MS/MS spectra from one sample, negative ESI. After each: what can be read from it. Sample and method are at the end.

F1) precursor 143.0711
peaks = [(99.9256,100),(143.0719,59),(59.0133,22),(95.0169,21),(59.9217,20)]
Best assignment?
Best ion formula, uncertain: C7H11O3-. The spectrum may be mixed. Eluted at 15.8 min. Collision energy 40.

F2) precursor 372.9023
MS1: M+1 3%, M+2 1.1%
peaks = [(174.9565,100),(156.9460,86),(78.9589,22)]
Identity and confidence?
Reads as inorganic or metal-containing ion. Confidence 0.80. Eluted at 15.8 min. Collision energy 40.

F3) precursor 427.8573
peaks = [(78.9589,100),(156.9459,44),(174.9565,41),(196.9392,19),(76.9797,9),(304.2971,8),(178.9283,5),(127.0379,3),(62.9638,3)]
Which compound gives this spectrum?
Reads as inorganic or metal-containing ion. Confidence 0.80. Eluted at 15.8 min. Collision energy 40.

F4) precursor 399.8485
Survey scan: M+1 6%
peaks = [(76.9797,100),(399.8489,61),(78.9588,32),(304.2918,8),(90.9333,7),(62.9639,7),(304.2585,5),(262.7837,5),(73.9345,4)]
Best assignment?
Reads as inorganic or metal-containing ion. Confidence 0.65. Eluted at 15.8 min. Collision energy 40.

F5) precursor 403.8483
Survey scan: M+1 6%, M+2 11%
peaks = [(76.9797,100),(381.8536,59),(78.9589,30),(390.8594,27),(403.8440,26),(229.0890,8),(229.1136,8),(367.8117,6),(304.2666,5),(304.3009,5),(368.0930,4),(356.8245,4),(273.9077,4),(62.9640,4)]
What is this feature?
Reads as inorganic or metal-containing ion. Confidence 0.80. Eluted at 15.8 min. Collision energy 40.

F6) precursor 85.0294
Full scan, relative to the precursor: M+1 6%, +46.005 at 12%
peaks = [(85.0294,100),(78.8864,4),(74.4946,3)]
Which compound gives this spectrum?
Ion formula C4H5O2-; adduct and structure open. A better scan would help confirm this. Eluted at 15.8 min. Collision energy 40.

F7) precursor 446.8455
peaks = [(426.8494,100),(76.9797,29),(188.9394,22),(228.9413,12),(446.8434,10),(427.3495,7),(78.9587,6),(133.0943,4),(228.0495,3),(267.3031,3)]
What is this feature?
Reads as inorganic or metal-containing ion. Confidence 0.80. Eluted at 15.9 min. Collision energy 40.

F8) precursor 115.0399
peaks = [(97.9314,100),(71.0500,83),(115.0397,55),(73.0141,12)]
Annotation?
Ion C5H7O3-, likely [M-H]- of C5H8O3; structure open. The spectrum may be mixed. Eluted at 15.9 min. Collision energy 40.

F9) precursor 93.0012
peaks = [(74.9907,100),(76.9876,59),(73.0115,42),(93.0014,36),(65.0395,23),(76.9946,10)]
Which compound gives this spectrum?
Mass differences fit H2O to 74.9907. The spectrum may be mixed. Eluted at 15.9 min. Collision energy 40.

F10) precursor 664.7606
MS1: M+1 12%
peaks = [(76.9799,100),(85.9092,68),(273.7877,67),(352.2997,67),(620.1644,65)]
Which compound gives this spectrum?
Reads as inorganic or metal-containing ion. Confidence 0.65. Eluted at 15.9 min. Collision energy 40.

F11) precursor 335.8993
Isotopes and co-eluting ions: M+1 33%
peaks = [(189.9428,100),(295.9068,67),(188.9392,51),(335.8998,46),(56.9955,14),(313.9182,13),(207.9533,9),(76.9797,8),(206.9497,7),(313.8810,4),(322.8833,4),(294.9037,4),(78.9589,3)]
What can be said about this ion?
Reads as inorganic or metal-containing ion. Confidence 0.80. Eluted at 16.0 min. Collision energy 40.

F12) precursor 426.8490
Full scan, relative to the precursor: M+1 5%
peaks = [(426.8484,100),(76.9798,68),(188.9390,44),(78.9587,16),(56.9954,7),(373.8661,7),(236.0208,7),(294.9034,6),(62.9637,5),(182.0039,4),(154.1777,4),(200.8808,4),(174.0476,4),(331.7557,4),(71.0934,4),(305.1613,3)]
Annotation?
Reads as inorganic or metal-containing ion. Confidence 0.80. Eluted at 16.0 min. Collision energy 40.

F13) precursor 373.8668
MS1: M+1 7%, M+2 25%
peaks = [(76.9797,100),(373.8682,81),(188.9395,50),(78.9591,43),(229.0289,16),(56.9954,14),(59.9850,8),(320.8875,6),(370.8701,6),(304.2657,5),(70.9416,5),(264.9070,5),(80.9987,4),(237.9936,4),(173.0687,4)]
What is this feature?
Reads as inorganic or metal-containing ion. Confidence 0.80. Eluted at 16.0 min. Collision energy 40.

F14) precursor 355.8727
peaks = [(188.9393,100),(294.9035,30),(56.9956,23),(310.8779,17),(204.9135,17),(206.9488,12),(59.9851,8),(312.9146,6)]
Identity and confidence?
Reads as inorganic or metal-containing ion. Confidence 0.80. Eluted at 16.1 min. Collision energy 40.

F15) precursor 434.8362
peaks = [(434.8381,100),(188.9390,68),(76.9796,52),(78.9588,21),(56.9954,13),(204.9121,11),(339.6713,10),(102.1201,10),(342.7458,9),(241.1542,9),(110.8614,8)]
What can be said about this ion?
Reads as inorganic or metal-containing ion. Confidence 0.65. Eluted at 16.1 min. Collision energy 40.

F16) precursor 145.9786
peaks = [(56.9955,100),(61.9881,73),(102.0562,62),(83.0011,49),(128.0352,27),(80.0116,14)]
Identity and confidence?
Not annotated. The spectrum may be mixed. Eluted at 16.1 min. Collision energy 40.

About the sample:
Mass spectrometer: Thermo Q Exactive HF-X Orbitrap
Study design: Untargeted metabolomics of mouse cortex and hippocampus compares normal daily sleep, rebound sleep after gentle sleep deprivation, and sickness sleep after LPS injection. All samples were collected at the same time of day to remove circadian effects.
Run type: pooled QC
Method: data-dependent MS/MS, negative mode
Sample: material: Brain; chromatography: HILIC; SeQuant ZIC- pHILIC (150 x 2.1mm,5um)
Study: Balancing brain metabolic states during sickness and recovery sleep
